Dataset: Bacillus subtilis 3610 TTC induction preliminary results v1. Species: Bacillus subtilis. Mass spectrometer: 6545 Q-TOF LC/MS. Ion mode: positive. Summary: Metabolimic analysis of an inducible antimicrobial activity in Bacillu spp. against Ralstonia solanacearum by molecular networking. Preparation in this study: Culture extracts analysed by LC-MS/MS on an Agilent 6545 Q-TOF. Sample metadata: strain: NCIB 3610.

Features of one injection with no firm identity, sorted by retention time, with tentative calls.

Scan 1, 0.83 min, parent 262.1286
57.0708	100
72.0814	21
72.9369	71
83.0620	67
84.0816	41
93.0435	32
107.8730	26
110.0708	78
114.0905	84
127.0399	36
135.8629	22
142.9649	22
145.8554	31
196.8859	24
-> Best ion formula, uncertain: C11H20NO6+. This scan alone may not settle the call. Some main peaks are unassigned, so the spectrum may be mixed.

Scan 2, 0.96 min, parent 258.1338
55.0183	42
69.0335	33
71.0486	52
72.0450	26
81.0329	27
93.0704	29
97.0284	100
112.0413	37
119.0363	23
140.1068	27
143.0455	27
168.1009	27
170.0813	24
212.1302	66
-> Ion C12H20NO5+, likely [M+H]+ of C12H19NO5; structure open. Estimated probability 0.79.
Assigned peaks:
- m/z 170.0813 C8H12NO3+ (C4H8O2 lost)
- m/z 168.1009 C9H14NO2+ (C3H6O3 lost)
- m/z 140.1068 C8H14NO+
- m/z 119.0363 C7H5NO+•
- m/z 97.0284 C5H5O2+
- m/z 93.0704 C7H9+
- m/z 81.0329 C5H5O+
- m/z 72.0450 C3H6NO+
- m/z 71.0486 C4H7O+
- m/z 69.0335 C4H5O+
- m/z 55.0183 C3H3O+

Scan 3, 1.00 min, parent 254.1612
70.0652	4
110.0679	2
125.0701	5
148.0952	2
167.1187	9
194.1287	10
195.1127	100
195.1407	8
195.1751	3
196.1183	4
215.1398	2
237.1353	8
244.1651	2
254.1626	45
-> [M+H]+ of C11H19N5O2; a weak lead is Verpacamide A, NC(N)=NCCCC1NC(=O)C2CCCN2C1=O or something close to it. Estimated probability 0.58.
Assigned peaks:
- m/z 254.1626 C11H20N5O2+ (precursor)
- m/z 237.1353 C11H17N4O2+ (NH3 lost)
- m/z 195.1127 C10H15N2O2+ (CH5N3 lost)
- m/z 194.1287 C10H16N3O+ (CH4N2O lost)
- m/z 167.1187 C9H15N2O+ (C2H5N3O lost)
- m/z 125.0701 C6H9N2O+
- m/z 70.0652 C4H8N+
Structure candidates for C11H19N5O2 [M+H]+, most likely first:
- Verpacamide A, NC(N)=NCCCC1NC(=O)C2CCCN2C1=O 0.58
- other 0.42

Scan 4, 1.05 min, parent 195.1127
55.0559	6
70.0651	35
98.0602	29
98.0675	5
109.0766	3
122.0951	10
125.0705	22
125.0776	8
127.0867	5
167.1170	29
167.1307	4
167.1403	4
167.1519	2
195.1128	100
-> Composition C10H15N2O2+; not identified further. Likely class: Carboxylic acids and derivatives. This scan alone may not settle the call. Estimated probability 0.98.
Assigned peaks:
- m/z 195.1128 C10H15N2O2+ (precursor)
- m/z 167.1170 C9H15N2O+ (CO lost)
- m/z 127.0867 C6H11N2O+ (C4H4O lost)
- m/z 125.0705 C6H9N2O+ (C4H6O lost)
- m/z 109.0766 C6H9N2+ (C4H6O2 lost)
- m/z 98.0602 C5H8NO+ (C5H7NO lost)
- m/z 70.0651 C4H8N+

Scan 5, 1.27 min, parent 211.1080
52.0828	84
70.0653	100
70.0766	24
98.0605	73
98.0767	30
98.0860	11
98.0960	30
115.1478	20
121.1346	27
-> Best ion formula, uncertain: C10H15N2O3+. Estimated probability 0.65.
Assigned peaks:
- m/z 98.0960 C6H12N+
- m/z 98.0605 C5H8NO+
- m/z 70.0653 C4H8N+

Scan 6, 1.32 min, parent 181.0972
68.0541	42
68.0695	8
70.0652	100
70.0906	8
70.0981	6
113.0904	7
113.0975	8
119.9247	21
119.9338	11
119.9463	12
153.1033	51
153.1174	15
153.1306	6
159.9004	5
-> Best ion formula, uncertain: C9H13N2O2+.

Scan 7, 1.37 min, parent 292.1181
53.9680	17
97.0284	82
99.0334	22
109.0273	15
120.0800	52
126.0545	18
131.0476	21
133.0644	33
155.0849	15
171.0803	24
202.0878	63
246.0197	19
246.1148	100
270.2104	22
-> Ion C15H18NO5+, likely [M+H]+ of C15H17NO5; structure open.

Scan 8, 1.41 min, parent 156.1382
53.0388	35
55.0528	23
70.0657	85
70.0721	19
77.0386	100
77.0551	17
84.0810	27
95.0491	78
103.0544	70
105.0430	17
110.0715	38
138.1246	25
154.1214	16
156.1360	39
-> Ion C9H18NO+, likely [M+H]+ of C9H17NO; structure open.

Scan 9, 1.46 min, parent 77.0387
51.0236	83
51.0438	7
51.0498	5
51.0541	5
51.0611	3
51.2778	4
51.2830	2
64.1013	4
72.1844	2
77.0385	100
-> Best ion formula, uncertain: C6H5+. Estimated probability 0.89.
Assigned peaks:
- m/z 77.0385 C6H5+ (precursor)
- m/z 51.0236 C4H3+ (C2H2 lost)

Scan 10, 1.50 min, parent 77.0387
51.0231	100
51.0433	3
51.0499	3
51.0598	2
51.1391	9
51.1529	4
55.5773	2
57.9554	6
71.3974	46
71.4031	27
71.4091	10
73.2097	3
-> Best ion formula, uncertain: C6H5+. Estimated probability 0.89.
Assigned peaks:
- m/z 51.0231 C4H3+ (C2H2 lost)

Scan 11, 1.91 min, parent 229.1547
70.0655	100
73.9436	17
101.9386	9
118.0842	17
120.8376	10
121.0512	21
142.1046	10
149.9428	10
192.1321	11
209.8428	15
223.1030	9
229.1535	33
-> Ion C11H21N2O3+, likely [M+H]+ of C11H20N2O3; structure open. This scan alone may not settle the call. Estimated probability 0.75.
Assigned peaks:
- m/z 229.1535 C11H21N2O3+ (precursor)
- m/z 121.0512 C7H7NO+•
- m/z 70.0655 C4H8N+
Structure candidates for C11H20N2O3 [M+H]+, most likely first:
- Pro-ile, CCC(C)C(NC(=O)C1CCCN1)C(=O)O 0.12
- other 0.88

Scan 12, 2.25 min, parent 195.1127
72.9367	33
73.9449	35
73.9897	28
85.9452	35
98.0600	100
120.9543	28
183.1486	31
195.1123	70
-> Best ion formula, uncertain: C10H15N2O2+. Some main peaks are unassigned, so the spectrum may be mixed.

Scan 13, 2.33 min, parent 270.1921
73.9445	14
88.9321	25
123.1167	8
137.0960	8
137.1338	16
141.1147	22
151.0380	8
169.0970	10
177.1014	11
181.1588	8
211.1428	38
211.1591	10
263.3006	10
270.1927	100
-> Best ion formula, uncertain: C12H24N5O2+. This scan alone may not settle the call.

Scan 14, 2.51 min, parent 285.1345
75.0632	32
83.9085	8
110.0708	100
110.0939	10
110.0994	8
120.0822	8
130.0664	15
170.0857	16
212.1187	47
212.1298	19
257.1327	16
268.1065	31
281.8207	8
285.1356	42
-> Best ion formula, uncertain: C15H17N4O2+. Estimated probability 0.66.
Assigned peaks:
- m/z 285.1356 C15H17N4O2+ (precursor)
- m/z 268.1065 C15H14N3O2+ (NH3 lost)
- m/z 212.1298 C14H16N2+•
- m/z 212.1187 C13H14N3+ (C2H3NO2 lost)
- m/z 110.0708 C5H8N3+

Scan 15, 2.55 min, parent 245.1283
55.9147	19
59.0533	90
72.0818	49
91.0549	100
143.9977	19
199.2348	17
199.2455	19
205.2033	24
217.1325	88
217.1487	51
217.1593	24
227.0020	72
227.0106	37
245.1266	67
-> Ion C14H17N2O2+, likely [M+H]+ of C14H16N2O2; structure open. Some main peaks are unassigned, so the spectrum may be mixed.

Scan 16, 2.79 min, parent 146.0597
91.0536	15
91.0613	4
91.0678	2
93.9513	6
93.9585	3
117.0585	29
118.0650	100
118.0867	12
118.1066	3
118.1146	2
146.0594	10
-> Composition C9H8NO+; not identified further. This scan alone may not settle the call. Estimated probability 0.98.
Assigned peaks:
- m/z 146.0594 C9H8NO+ (precursor)
- m/z 118.0650 C8H8N+ (CO lost)
- m/z 91.0536 C7H7+ (C2HNO lost)

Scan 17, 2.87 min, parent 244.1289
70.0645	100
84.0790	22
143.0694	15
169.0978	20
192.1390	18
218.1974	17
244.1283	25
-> Mass differences fit C2H5NO2 to 169.0978. Formula candidates: C10H18N3O4+ 0.25. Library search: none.

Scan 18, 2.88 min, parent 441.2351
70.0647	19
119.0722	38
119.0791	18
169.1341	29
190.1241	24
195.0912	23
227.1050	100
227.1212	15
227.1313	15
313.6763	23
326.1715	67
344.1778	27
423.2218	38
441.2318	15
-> Best ion formula, uncertain: C20H33N4O7+. This scan alone may not settle the call. Estimated probability 0.80.
Assigned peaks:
- m/z 441.2318 C20H33N4O7+ (precursor)
- m/z 423.2218 C20H31N4O6+ (H2O lost)
- m/z 326.1715 C15H24N3O5+
- m/z 227.1313 C15H17NO+•
- m/z 195.0912 C13H11N2+
- m/z 169.1341 C9H17N2O+
- m/z 119.0722 C8H9N+•
- m/z 70.0647 C4H8N+

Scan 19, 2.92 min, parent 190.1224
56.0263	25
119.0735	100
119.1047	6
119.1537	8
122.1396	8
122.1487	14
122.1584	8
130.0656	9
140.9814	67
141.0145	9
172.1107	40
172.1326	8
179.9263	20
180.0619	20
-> Best ion formula, uncertain: C12H16NO+.

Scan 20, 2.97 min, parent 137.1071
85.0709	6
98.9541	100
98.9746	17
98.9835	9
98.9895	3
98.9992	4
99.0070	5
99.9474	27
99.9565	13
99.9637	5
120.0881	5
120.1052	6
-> Best ion formula, uncertain: C8H13N2+. Some main peaks are unassigned, so the spectrum may be mixed.

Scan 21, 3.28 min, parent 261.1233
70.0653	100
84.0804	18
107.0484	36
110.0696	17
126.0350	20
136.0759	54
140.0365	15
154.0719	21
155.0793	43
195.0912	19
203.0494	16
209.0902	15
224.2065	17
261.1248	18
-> [M+H]+ of C14H16N2O3; probably cyclo(tyrosyl-prolyl), O=C1NC(Cc2ccc(O)cc2)C(=O)N2CCCC12 or a near isomer. Estimated probability 0.87.
Assigned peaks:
- m/z 261.1248 C14H17N2O3+ (precursor)
- m/z 195.0912 C13H11N2+ (CH6O3 lost)
- m/z 136.0759 C8H10NO+
- m/z 107.0484 C7H7O+
- m/z 84.0804 C5H10N+
- m/z 70.0653 C4H8N+
Structure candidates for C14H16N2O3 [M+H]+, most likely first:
- cyclo(tyrosyl-prolyl), O=C1NC(Cc2ccc(O)cc2)C(=O)N2CCCC12 0.87
- other 0.13

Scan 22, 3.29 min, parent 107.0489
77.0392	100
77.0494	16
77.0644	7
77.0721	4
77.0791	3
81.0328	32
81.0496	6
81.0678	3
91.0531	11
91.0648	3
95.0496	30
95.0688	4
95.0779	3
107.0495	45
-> Best ion formula, uncertain: C7H7O+. Estimated probability 0.87.
Assigned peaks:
- m/z 107.0495 C7H7O+ (precursor)
- m/z 81.0328 C5H5O+ (C2H2 lost)
- m/z 77.0392 C6H5+ (CH2O lost)

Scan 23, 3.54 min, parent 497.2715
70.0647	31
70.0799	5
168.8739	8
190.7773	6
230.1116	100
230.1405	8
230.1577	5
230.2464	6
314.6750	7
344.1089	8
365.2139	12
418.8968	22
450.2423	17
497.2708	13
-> [M+H]+ of C22H36N6O7; a weak lead is CCC(C)C(NC(=O)C1CCCN1C(=O)CN)C(=O)N1CCCC1C(=O)NC(CC(N)=O)C(=O)O or something close to it. This scan alone may not settle the call. Estimated probability 0.52.
Assigned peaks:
- m/z 497.2708 C22H37N6O7+ (precursor)
- m/z 365.2139 C13H29N6O6+
- m/z 230.1405 C12H16N5+
- m/z 230.1116 C7H14N6O3+•
- m/z 70.0647 C4H8N+
Structure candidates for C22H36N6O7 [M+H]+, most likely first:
- CCC(C)C(NC(=O)C1CCCN1C(=O)CN)C(=O)N1CCCC1C(=O)NC(CC(N)=O)C(=O)O 0.30
- CC(C)CC(NC(=O)C1CCCN1C(=O)CN)C(=O)N1CCCC1C(=O)NC(CC(N)=O)C(=O)O (in silico) 0.09
- other 0.61

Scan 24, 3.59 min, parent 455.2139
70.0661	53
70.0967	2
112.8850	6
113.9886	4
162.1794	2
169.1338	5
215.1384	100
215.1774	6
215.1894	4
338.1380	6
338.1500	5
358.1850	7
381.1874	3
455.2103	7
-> Best ion formula, uncertain: C20H31N4O8+. This spectrum alone may not be enough to confirm it. Estimated probability 0.64.
Assigned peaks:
- m/z 455.2103 C20H31N4O8+ (precursor)
- m/z 358.1850 C17H28NO7+ (C3H3N3O lost)
- m/z 338.1500 C19H20N3O3+
- m/z 215.1384 C10H19N2O3+
- m/z 169.1338 C9H17N2O+

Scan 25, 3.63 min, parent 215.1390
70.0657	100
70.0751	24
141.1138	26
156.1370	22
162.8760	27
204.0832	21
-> Ion C10H19N2O3+, likely [M+H]+ of C10H18N2O3; structure open. Estimated probability 0.80.
Assigned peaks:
- m/z 70.0657 C4H8N+
Structure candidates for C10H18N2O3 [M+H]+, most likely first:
- H-Pro-Val-OH, CC(C)C(NC(=O)C1CCCN1)C(=O)O 0.16
- other 0.84

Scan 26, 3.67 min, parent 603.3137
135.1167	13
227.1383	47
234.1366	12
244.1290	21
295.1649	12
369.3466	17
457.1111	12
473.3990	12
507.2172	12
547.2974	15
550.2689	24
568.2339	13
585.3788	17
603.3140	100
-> No confident formula. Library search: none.

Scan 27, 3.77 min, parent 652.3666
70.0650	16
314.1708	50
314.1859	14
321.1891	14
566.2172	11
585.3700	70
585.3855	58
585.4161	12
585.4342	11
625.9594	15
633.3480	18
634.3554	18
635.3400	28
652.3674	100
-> Mass differences fit NH3 to 635.3400, H2O to 634.3554. No confident formula. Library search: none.

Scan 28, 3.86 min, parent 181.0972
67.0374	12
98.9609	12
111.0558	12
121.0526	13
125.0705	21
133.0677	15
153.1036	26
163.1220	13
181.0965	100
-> Best ion formula, uncertain: C9H13N2O2+.

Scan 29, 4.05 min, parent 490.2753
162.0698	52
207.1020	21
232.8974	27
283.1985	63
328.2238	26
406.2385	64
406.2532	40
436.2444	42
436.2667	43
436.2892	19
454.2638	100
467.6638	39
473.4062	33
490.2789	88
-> Mass differences fit 3 H2O to 436.2444, C6H10O5 to 328.2238. No confident formula. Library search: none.
